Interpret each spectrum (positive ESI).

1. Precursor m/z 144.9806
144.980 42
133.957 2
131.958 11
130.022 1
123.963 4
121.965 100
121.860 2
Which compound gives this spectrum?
Likely inorganic or metal-containing ion. A better scan would help confirm this. Retention time: 834 s.

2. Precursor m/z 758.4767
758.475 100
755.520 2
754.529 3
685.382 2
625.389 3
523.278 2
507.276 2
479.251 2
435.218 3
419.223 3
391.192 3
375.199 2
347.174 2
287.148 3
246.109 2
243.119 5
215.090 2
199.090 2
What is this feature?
Best ion formula, uncertain: C32H72NO18+. Another ion of the same compound would help confirm this. Retention time: 835 s.

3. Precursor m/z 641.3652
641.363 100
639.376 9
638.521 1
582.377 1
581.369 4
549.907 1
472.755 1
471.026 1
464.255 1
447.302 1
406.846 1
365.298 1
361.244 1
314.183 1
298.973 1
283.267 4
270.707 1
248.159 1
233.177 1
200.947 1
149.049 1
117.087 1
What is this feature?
Ion formula C32H58KO10+; adduct and structure open. Another ion of the same compound would help confirm this. Retention time: 836 s.

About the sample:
Source: Citrus sinensis
Mass spectrometer: maXis 4G
This injection: extract: ethanol (100%); material: leaf
Study: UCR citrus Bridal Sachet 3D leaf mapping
Tags: citrus, orange, HLB, greening, leaf
MassIVE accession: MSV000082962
